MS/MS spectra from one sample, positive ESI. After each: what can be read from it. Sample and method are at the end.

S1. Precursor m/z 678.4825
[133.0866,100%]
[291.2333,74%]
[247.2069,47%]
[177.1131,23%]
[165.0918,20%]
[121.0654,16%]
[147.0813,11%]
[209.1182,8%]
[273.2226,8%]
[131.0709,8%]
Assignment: [M+NH4]+ of C35H64O11; a weak lead is CCCCCCCCCc1ccc(OCCOCCOCCOCCOCCOCCOCCOCCOCCOCCO)cc1 or something close to it. Likely class: Phenol ethers. (p = 0.53). Elutes at 6.7 min.
Chance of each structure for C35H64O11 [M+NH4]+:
- CCCCCCCCCc1ccc(OCCOCCOCCOCCOCCOCCOCCOCCOCCOCCO)cc1, p=34%
- CC(C)CC(C)CC(C)c1ccc(OCCOCCOCCOCCOCCOCCOCCOCCOCCOCCO)cc1, p=6%
- CCC(C)CCC(CC)c1ccc(OCCOCCOCCOCCOCCOCCOCCOCCOCCOCCO)cc1, p=6%
- CCCCCCC(C)(C)c1ccc(OCCOCCOCCOCCOCCOCCOCCOCCOCCOCCO)cc1, p=4%
- CC(C)CCCCCCc1ccc(OCCOCCOCCOCCOCCOCCOCCOCCOCCOCCO)cc1, p=3%
- other, p=47%

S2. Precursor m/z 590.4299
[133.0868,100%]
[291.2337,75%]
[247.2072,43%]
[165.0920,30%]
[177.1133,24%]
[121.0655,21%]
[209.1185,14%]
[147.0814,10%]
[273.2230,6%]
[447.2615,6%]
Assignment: [M+NH4]+ of C31H56O9; a weak lead is CCCCCCCCCc1ccc(OCCOCCOCCOCCOCCOCCOCCOCCO)cc1 or something close to it. (p = 0.52). Elutes at 6.7 min.
Chance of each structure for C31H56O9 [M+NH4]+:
- CCCCCCCCCc1ccc(OCCOCCOCCOCCOCCOCCOCCOCCO)cc1, p=32%
- CCCCCCC(C)(C)c1ccc(OCCOCCOCCOCCOCCOCCOCCOCCO)cc1, p=6%
- CCC(C)CCC(CC)c1ccc(OCCOCCOCCOCCOCCOCCOCCOCCO)cc1, p=4%
- CCCCC(CCCC)c1ccc(OCCOCCOCCOCCOCCOCCOCCOCCO)cc1, p=4%
- CCCCCC(C)(CC)c1ccc(OCCOCCOCCOCCOCCOCCOCCOCCO)cc1, p=3%
- other, p=51%

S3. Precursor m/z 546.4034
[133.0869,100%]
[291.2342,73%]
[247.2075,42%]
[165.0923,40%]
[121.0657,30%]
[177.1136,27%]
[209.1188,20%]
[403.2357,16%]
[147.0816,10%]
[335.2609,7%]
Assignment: [M+NH4]+ of C29H52O8; a weak lead is CCCCCCCCCc1ccc(OCCOCCOCCOCCOCCOCCOCCO)cc1 or something close to it. (p = 0.51). Elutes at 6.8 min.
Chance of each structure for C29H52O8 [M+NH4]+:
- CCCCCCCCCc1ccc(OCCOCCOCCOCCOCCOCCOCCO)cc1, p=21%
- CCCCCCC(C)(C)c1ccc(OCCOCCOCCOCCOCCOCCOCCO)cc1, p=17%
- other, p=62%

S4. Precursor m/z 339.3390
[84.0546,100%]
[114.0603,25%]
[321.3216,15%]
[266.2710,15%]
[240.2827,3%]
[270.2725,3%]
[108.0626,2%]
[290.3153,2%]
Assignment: Composition C21H43N2O+; not identified further. A better scan would help confirm this. Some main peaks are unassigned, so the spectrum may be mixed. Elutes at 6.8 min.

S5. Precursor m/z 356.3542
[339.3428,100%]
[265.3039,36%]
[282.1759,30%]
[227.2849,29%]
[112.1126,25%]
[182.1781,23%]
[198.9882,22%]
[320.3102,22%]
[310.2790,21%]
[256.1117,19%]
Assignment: Ion formula probably C22H46NO2+. Some main peaks are unassigned, so the spectrum may be mixed. Elutes at 6.9 min.

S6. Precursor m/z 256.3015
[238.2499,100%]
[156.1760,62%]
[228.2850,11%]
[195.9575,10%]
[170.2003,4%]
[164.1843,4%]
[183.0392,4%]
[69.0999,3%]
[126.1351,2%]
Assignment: Ion formula probably C17H38N+. Some main peaks are unassigned, so the spectrum may be mixed. Elutes at 7.0 min.

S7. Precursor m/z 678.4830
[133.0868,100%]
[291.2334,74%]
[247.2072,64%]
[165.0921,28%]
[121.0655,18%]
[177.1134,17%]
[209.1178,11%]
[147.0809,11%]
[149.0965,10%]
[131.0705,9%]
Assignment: Fragments: 291.2334 C19H31O2+, 247.2072 C17H27O+, 133.0868 C6H13O3+. [M+NH4]+ of C35H64O11; a weak lead is CCCCCCCCCc1ccc(OCCOCCOCCOCCOCCOCCOCCOCCOCCOCCO)cc1 or something close to it. (p = 0.52). Elutes at 7.0 min.
Chance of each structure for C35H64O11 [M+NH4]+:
- CCCCCCCCCc1ccc(OCCOCCOCCOCCOCCOCCOCCOCCOCCOCCO)cc1, p=34%
- CC(C)CC(C)CC(C)c1ccc(OCCOCCOCCOCCOCCOCCOCCOCCOCCOCCO)cc1, p=6%
- CCC(C)CCC(CC)c1ccc(OCCOCCOCCOCCOCCOCCOCCOCCOCCOCCO)cc1, p=6%
- CCCCCCC(C)(C)c1ccc(OCCOCCOCCOCCOCCOCCOCCOCCOCCOCCO)cc1, p=4%
- CC(C)CCCCCCc1ccc(OCCOCCOCCOCCOCCOCCOCCOCCOCCOCCO)cc1, p=3%
- other, p=47%

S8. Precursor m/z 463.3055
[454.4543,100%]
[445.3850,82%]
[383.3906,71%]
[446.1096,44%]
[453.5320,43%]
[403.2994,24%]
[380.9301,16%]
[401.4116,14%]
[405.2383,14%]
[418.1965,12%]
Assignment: Composition C25H44NaO6+; not identified further. This ion alone may not settle the call. Some main peaks are unassigned, so the spectrum may be mixed. Elutes at 7.1 min.

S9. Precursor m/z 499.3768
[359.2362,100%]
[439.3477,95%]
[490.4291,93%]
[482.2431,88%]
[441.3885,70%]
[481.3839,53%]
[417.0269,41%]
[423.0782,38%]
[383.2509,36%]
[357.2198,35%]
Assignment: Composition C27H51N2O6+; not identified further. This ion alone may not settle the call. Some main peaks are unassigned, so the spectrum may be mixed. Elutes at 7.1 min.

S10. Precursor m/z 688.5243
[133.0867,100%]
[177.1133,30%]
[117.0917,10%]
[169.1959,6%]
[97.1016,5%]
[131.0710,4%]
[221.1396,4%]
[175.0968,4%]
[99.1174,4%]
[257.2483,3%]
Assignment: [M+NH4]+ of C34H70O12; a weak lead is CCCCCCCCCCCCOCCOCCOCCOCCOCCOCCOCCOCCOCCOCCOCCO or something close to it. Likely class: Organooxygen compounds. (p = 0.68). Elutes at 7.1 min.
Chance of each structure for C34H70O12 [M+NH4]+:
- CCCCCCCCCCCCOCCOCCOCCOCCOCCOCCOCCOCCOCCOCCOCCO, p=68%
- other, p=32%

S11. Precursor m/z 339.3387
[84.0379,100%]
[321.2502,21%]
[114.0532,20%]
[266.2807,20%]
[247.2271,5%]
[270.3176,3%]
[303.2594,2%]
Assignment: Ion formula probably C21H43N2O+. A better scan would help confirm this. Some main peaks are unassigned, so the spectrum may be mixed. Elutes at 7.2 min.

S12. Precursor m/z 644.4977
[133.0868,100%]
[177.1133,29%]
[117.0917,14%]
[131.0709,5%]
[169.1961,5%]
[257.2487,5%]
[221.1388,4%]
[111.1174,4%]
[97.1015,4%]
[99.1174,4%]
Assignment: [M+NH4]+ of C32H66O11; a weak lead is CCCCCCCCCCCCOCCOCCOCCOCCOCCOCCOCCOCCOCCOCCO or something close to it. (p = 0.70). Elutes at 7.2 min.
Chance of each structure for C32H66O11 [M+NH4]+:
- CCCCCCCCCCCCOCCOCCOCCOCCOCCOCCOCCOCCOCCOCCO, p=70%
- other, p=30%

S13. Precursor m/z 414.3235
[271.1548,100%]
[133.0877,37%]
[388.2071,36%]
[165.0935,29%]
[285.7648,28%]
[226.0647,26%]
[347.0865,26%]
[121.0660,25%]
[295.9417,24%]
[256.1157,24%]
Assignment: Main product ions: 271.1548 C14H23O5+, 121.0660 C8H9O+. Composition C23H44NO5+; not identified further. Elutes at 7.2 min.

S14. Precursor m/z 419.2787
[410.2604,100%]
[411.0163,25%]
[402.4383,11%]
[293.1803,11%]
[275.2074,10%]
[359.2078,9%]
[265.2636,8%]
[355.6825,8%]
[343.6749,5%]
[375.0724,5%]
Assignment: Composition C23H40NaO5+; not identified further. This ion alone may not settle the call. Some main peaks are unassigned, so the spectrum may be mixed. Elutes at 7.2 min.

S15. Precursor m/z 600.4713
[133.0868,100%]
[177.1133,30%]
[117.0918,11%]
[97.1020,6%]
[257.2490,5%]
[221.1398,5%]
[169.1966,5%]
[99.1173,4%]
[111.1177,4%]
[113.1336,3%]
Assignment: Likely Polidocanol, CCCCCCCCCCCCOCCOCCOCCOCCOCCOCCOCCOCCOCCO or a close isomer (C30H62O10, [M+NH4]+). (p = 0.76). Elutes at 7.2 min.
Chance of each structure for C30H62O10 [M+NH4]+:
- Polidocanol, CCCCCCCCCCCCOCCOCCOCCOCCOCCOCCOCCOCCOCCO, p=76%
- other, p=24%

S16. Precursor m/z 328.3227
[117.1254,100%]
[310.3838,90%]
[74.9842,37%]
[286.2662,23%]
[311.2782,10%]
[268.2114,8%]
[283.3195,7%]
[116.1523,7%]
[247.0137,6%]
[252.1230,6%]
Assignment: Ion formula probably C20H42NO2+. Some main peaks are unassigned, so the spectrum may be mixed. Elutes at 7.3 min.

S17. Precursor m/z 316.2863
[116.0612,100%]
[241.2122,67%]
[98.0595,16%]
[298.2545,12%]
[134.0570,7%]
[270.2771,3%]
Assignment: Composition C18H38NO3+; not identified further. Elutes at 7.4 min.

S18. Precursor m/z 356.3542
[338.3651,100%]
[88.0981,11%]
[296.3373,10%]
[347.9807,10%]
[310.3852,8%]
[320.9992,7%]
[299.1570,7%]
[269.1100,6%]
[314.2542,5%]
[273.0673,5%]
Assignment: Ion formula probably C22H46NO2+. Some main peaks are unassigned, so the spectrum may be mixed. Elutes at 7.4 min.

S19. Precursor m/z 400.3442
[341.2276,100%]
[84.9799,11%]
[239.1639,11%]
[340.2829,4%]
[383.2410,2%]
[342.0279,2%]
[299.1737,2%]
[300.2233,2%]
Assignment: Ion formula probably C23H46NO4+. A better scan would help confirm this. Some main peaks are unassigned, so the spectrum may be mixed. Elutes at 7.5 min.

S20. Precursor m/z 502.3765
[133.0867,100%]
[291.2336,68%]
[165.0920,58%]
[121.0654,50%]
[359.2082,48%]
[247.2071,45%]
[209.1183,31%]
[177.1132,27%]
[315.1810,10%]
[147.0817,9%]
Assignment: Assigned ions: 165.0920 C10H13O2+, 121.0654 C8H9O+. [M+NH4]+ of C27H48O7; a weak lead is CCCCCCCCCc1ccc(OCCOCCOCCOCCOCCOCCO)cc1 or something close to it. Likely class: Benzene and substituted derivatives. (p = 0.52). Elutes at 7.5 min.
Chance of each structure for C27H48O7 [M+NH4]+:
- CCCCCCCCCc1ccc(OCCOCCOCCOCCOCCOCCO)cc1, p=37%
- CCCCCCC(C)(C)c1ccc(OCCOCCOCCOCCOCCOCCO)cc1, p=29%
- CCC(C)CCC(CC)c1ccc(OCCOCCOCCOCCOCCOCCO)cc1, p=4%
- other, p=30%

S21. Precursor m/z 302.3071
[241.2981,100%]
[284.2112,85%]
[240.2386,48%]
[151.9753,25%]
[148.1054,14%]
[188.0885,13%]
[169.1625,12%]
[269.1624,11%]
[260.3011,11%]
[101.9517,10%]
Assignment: Composition C18H40NO2+; not identified further. Some main peaks are unassigned, so the spectrum may be mixed. Elutes at 7.5 min.

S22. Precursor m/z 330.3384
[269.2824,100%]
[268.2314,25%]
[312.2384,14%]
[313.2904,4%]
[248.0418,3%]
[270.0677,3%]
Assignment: Composition C20H44NO2+; not identified further. A better scan would help confirm this. Elutes at 7.5 min.

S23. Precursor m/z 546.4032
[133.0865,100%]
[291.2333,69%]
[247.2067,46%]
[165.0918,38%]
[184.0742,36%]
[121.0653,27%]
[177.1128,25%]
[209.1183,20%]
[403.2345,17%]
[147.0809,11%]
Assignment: Fragments with one fitting formula: 147.0809 C10H11O+, 133.0865 C6H13O3+, 121.0653 C8H9O+. Possible markers: 133.0865 (polyethylene glycol unit). Tentative formulas, best first: C29H56NO8+ (score 0.82, explains 87%). Elutes at 7.5 min.

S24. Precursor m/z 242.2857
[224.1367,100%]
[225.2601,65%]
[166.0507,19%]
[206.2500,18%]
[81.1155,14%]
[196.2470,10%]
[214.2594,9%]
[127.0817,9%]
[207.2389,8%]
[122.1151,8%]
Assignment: Neutral losses: NH3 to 225.2601. Composition C16H36N+; not identified further. Some main peaks are unassigned, so the spectrum may be mixed. Elutes at 7.5 min.

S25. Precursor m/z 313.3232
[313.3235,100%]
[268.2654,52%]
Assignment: Neutral losses: C2H7N to 268.2654. C19H41N2O+; most likely C19H40N2O as [M+H]+. No structure assigned. A better scan would help confirm this. (p = 0.82). Elutes at 7.6 min.
Chance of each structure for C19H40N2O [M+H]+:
- N-[3-(dimethylamino)propyl]tetradecanamide, CCCCCCCCCCCCCC(=O)NCCCN(C)C, p=35%
- N-[2-(dimethylamino)ethyl]pentadecanamide, CCCCCCCCCCCCCCC(=O)NCCN(C)C, p=14%
- N-[2-(dimethylamino)ethyl]-N-methyltetradecanamide, CCCCCCCCCCCCCC(=O)N(C)CCN(C)C, p=6%
- N-[3-(dimethylamino)propyl]-2-hexyloctanamide, CCCCCCC(CCCCCC)C(=O)NCCCN(C)C, p=5%
- other, p=40%

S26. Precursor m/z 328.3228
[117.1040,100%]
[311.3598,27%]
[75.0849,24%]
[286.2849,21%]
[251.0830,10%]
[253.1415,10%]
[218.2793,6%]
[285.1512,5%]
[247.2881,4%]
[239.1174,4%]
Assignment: Composition C20H42NO2+; not identified further. Some main peaks are unassigned, so the spectrum may be mixed. Elutes at 7.6 min.

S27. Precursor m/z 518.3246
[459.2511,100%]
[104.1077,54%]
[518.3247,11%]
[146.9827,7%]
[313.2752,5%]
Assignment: Neutral losses: C3H9N to 459.2511. Peaks explained: 459.2511 C21H41NaO7P+, 104.1077 C5H14NO+. Probably LPC 16:0, C24H50NO7P, as [M+Na]+. (p = 0.73). Elutes at 7.7 min.

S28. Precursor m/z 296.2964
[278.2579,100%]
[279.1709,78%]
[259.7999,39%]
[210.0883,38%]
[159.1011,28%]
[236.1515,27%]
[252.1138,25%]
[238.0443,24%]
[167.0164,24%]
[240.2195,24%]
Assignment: Ion formula probably C19H38NO+. A better scan would help confirm this. Some main peaks are unassigned, so the spectrum may be mixed. Elutes at 7.7 min.

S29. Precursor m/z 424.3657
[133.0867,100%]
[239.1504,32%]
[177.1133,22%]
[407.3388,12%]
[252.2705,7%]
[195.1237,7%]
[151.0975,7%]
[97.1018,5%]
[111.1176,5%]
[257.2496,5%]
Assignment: Neutral losses: NH3 to 407.3388. Likely Laureth-5, CCCCCCCCCCCCOCCOCCOCCOCCOCCO or a close isomer (C22H46O6, [M+NH4]+). Likely class: Organooxygen compounds. (p = 0.77). Elutes at 7.7 min.
Chance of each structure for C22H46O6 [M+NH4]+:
- Laureth-5, CCCCCCCCCCCCOCCOCCOCCOCCOCCO, p=77%
- other, p=23%

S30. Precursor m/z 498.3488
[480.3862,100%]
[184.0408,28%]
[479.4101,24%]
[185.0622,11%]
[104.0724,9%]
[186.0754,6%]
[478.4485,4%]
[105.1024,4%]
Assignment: Ion formula probably C24H51NO7P+. What was isolated is the M+2 isotope of that ion. Elutes at 7.8 min.

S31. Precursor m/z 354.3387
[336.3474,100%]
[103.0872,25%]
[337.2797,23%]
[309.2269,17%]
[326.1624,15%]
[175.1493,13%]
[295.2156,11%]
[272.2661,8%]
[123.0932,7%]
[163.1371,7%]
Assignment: Ion formula probably C22H44NO2+. Some main peaks are unassigned, so the spectrum may be mixed. Elutes at 7.8 min.

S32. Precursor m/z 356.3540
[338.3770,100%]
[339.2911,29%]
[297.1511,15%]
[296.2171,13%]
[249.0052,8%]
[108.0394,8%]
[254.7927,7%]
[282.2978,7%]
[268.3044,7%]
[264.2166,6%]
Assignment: Ion formula probably C22H46NO2+. Some main peaks are unassigned, so the spectrum may be mixed. Elutes at 7.8 min.

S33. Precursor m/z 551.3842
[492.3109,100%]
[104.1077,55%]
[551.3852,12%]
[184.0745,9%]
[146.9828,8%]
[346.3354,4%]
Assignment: Neutral losses: C3H9N to 492.3109. Ion formula probably C32H52N2NaO4+. This ion alone may not settle the call. (p = 0.77). Elutes at 7.8 min.

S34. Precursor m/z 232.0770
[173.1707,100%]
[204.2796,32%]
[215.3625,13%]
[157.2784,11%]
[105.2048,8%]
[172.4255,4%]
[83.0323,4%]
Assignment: Composition C16H10NO+; not identified further. A better scan would help confirm this. Some main peaks are unassigned, so the spectrum may be mixed. Elutes at 7.9 min.

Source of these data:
Organism or sample type: Homo sapiens
Acquired on: LTQ Orbitrap Velos
Treatment: viral protein NSP9 plasmid
Material: cells
Strain: HEK293T
Time: 48 h
Dataset: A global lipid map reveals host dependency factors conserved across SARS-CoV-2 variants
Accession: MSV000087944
